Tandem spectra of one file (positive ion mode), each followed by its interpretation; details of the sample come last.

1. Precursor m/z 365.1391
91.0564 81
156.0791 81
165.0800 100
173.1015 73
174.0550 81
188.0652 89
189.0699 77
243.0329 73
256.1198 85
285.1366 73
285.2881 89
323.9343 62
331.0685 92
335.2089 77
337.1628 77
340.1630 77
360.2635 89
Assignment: Ion formula C20H22NaO5+; adduct and structure open. This ion alone may not settle the call. tR 0.8 min.

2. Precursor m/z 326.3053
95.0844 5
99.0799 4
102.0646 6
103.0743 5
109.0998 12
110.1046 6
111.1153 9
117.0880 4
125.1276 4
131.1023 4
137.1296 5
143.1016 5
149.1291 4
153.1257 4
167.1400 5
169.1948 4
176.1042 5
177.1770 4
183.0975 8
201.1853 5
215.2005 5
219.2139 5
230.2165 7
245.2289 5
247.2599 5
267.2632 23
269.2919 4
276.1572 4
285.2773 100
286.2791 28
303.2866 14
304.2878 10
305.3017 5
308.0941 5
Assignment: Ion formula probably C20H40NO2+. A better scan would help confirm this. tR 1.0 min.
Ranked candidates for C20H36O2 [M+NH4]+: Sclareol, C=CC(C)(O)CCC1C(C)(O)CCC2C(C)(C)CCCC21C (0.28) | other (0.72)
Peaks: 285.2773: C18H37O2+ loss of C2H3N | 215.2005: C13H27O2+ | 201.1853: C12H25O2+ | 169.1948: C12H25+ | 153.1257: C10H17O+ | 111.1153: C8H15+ | 109.0998: C8H13+ | 103.0743: C5H11O2+ | 99.0799: C6H11O+ | 95.0844: C7H11+

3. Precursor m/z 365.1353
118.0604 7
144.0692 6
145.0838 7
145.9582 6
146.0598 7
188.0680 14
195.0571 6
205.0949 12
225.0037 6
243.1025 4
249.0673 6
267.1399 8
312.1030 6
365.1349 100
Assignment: Ion formula C20H22NaO5+; adduct and structure open. This ion alone may not settle the call. tR 1.1 min.

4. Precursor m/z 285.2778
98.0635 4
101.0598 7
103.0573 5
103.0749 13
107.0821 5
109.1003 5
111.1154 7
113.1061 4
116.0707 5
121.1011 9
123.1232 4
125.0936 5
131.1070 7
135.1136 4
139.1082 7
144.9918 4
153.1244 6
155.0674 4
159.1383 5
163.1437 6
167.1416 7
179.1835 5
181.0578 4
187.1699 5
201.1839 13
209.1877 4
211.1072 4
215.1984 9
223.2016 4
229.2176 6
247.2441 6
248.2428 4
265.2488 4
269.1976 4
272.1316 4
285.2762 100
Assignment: Ion formula probably C18H37O2+. tR 1.2 min.

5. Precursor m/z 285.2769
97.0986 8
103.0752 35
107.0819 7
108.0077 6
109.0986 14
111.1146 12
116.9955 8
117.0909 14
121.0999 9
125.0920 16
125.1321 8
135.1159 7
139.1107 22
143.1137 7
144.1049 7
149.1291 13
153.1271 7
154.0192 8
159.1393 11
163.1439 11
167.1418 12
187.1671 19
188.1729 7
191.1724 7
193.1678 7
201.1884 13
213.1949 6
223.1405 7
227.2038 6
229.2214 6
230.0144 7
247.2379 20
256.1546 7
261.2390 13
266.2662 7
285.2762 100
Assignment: Tentatively Methyl heptadecanoate, CCCCCCCCCCCCCCCCC(=O)OC or a related isomer (C18H36O2, [M+H]+). tR 1.5 min.

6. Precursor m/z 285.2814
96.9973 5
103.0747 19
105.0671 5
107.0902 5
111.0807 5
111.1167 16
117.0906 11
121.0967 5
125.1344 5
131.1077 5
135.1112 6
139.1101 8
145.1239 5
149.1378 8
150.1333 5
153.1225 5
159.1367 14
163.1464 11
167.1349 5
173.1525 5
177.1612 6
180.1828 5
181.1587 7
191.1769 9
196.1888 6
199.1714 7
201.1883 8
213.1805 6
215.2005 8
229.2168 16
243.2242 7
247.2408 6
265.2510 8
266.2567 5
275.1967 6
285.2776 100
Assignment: Tentatively Methyl heptadecanoate, CCCCCCCCCCCCCCCCC(=O)OC or a related isomer (C18H36O2, [M+H]+). tR 1.6 min.

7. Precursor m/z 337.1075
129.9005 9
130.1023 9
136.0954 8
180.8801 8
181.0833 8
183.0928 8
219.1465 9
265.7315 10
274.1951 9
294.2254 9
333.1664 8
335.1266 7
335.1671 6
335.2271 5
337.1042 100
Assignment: Ion formula probably C18H18NaO5+. This ion alone may not settle the call. tR 1.7 min.

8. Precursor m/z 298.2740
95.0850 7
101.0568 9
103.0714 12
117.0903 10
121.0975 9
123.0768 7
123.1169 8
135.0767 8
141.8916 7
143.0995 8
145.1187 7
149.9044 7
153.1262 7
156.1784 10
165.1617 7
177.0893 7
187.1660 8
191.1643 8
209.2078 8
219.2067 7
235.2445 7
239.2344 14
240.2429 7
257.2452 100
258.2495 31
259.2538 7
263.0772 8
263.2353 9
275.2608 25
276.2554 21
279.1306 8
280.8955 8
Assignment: Ion formula probably C18H36NO2+. tR 1.8 min.
Peaks: 263.2353: C18H31O+ loss of H2O + NH3 | 257.2452: C16H33O2+ loss of C2H3N | 239.2344: C16H31O+ loss of C2H5NO | 187.1660: C11H23O2+ | 165.1617: C12H21+ | 153.1262: C10H17O+ | 123.1169: C9H15+ | 117.0903: C6H13O2+ | 95.0850: C7H11+

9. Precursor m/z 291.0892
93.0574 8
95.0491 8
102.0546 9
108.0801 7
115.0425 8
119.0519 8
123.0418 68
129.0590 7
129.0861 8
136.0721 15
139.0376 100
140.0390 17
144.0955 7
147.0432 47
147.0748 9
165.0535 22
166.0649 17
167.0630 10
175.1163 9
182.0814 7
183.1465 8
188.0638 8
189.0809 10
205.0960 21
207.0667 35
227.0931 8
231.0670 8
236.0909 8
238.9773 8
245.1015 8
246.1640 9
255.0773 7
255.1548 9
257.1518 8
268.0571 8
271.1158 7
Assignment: Tentatively epicatechin, Oc1cc(O)c2c(c1)OC(c1ccc(O)c(O)c1)C(O)C2 or a related isomer (C15H14O6, [M+H]+). Likely class: Flavonoids. tR 1.9 min.
Ranked candidates for C15H14O6 [M+H]+: epicatechin, Oc1cc(O)c2c(c1)OC(c1ccc(O)c(O)c1)C(O)C2 (0.35) | 3`,4,4`,5,7-Pentahydroxyflavan, Oc1cc(O)c2c(c1)OC(c1ccc(O)c(O)c1)CC2O (0.04) | 2-(2,3-dihydroxyphenyl)-3,4-dihydro-2H-chromene-3,5,7-triol, Oc1cc(O)c2c(c1)OC(c1cccc(O)c1O)C(O)C2 (0.03) | other (0.58)
Peaks: 165.0535: C9H9O3+ | 147.0432: C9H7O2+ | 139.0376: C7H7O3+ | 123.0418: C7H7O2+ | 95.0491: C6H7O+

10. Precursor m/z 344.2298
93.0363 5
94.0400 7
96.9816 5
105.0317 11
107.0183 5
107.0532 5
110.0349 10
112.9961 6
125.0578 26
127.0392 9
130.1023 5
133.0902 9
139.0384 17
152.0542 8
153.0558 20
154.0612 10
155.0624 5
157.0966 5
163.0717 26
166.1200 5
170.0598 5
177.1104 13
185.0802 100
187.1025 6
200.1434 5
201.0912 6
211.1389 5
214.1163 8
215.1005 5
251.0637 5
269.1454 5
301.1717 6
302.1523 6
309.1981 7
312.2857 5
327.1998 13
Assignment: Likely heptaethylene glycol, OCCOCCOCCOCCOCCOCCOCCO (C14H30O8, [M+NH4]+). A better scan would help confirm this. tR 2.2 min.
Ranked candidates for C14H30O8 [M+NH4]+: heptaethylene glycol, OCCOCCOCCOCCOCCOCCOCCO (0.74) | other (0.26)
Peaks: 327.1998: C14H31O8+ loss of NH3 | 185.0802: C9H13O4+ | 177.1104: C8H17O4+ (piece *CCOCCOCCOCCO) | 166.1200: C10H16NO+ | 152.0542: C4H10NO5+ | 139.0384: C7H7O3+ | 127.0392: C6H7O3+ | 125.0578: C7H9O2+ | 105.0317: C7H5O+

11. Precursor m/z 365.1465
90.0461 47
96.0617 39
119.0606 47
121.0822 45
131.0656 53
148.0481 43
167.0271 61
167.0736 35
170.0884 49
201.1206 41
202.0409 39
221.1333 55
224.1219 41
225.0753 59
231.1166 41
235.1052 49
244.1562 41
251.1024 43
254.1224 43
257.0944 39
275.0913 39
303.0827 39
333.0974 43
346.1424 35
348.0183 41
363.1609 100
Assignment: Ion formula probably C19H22N2NaO4+. This ion alone may not settle the call. tR 2.3 min.
Peaks: 257.0944: C17H14NaO+ | 231.1166: C18H15+ | 221.1333: C17H17+ | 119.0606: C7H7N2+

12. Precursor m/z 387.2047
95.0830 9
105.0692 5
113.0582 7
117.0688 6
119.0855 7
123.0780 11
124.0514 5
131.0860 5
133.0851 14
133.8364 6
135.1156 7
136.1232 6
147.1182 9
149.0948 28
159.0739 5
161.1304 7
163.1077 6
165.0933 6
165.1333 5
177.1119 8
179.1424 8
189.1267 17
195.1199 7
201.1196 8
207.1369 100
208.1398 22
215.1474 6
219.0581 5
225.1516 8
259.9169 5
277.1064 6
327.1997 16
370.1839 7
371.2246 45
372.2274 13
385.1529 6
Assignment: Ion formula probably C19H31O8+. tR 2.4 min.
Ranked candidates for C19H30O8 [M+H]+: CC1=CC(=O)CC(C)(C)C1=CC(O)C(C)OC1OC(CO)C(O)C(O)C1O (0.06) | Macarangioside D, CC(C=CC1C(CO)=CC(=O)CC1(C)C)OC1OC(CO)C(O)C(O)C1O (0.04) | other (0.90)
Peaks: 207.1369: C13H19O2+ | 195.1199: C8H19O5+ | 189.1267: C13H17O+ | 179.1424: C12H19O+ | 177.1119: C8H17O4+ | 161.1304: C12H17+ | 149.0948: C10H13O+ | 135.1156: C10H15+ | 133.0851: C6H13O3+ | 131.0860: C10H11+ | 123.0780: C8H11O+ | 119.0855: C9H11+ | 117.0688: C9H9+ | 113.0582: C6H9O2+ | 105.0692: C8H9+

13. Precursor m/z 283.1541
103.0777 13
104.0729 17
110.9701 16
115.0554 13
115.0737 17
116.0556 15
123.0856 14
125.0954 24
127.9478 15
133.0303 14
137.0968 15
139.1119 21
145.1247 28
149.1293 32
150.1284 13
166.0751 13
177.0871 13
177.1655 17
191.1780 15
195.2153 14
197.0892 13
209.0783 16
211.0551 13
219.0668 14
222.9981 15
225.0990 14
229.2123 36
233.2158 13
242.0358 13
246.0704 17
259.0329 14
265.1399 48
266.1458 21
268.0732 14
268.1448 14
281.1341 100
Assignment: Ion formula probably C15H23O5+. A better scan would help confirm this. tR 2.4 min.

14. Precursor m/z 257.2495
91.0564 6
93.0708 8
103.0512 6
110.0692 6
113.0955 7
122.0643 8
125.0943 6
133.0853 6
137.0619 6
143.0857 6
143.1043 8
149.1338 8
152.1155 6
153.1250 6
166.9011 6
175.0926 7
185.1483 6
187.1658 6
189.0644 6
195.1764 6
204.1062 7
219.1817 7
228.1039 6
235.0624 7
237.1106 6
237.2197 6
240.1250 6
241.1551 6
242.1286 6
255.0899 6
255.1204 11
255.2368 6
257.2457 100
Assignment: Ion formula probably C16H33O2+. A better scan would help confirm this. tR 2.5 min.

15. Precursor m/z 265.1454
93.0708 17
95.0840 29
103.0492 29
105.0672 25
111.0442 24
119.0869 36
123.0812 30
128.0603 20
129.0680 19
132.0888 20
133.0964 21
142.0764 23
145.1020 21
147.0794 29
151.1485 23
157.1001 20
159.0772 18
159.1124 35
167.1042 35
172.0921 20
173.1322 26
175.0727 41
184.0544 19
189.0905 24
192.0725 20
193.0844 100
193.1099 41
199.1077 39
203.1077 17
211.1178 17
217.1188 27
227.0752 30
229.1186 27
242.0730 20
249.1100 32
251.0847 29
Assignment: Ion formula probably C15H21O4+. tR 2.5 min.
Ranked candidates for C15H20O4 [M+H]+: Michelenolide, C=C1C(=O)OC2C1CCC1(C)OC1CCC1(C)OC21 (0.10) | other (0.90)
Peaks: 249.1100: C14H17O4+ loss of CH4 | 229.1186: C15H17O2+ loss of 2 H2O | 217.1188: C14H17O2+ loss of CH4O2 | 203.1077: C13H15O2+ loss of C2H6O2 | 193.0844: C11H13O3+ loss of C4H8O | 189.0905: C12H13O2+ loss of C3H8O2 | 175.0727: C11H11O2+ loss of C4H10O2 | 173.1322: C13H17+ loss of C2H4O4 | 167.1042: C10H15O2+ loss of C5H6O2 | 157.1001: C12H13+ | 151.1485: C11H19+ | 147.0794: C10H11O+ | 145.1020: C11H13+ | 129.0680: C10H9+ | 123.0812: C8H11O+ | 111.0442: C6H7O2+ | 95.0840: C7H11+ | 93.0708: C7H9+

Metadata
Sample origin: Homo sapiens
Instrument: maXis
Sample: material: skin swab
Data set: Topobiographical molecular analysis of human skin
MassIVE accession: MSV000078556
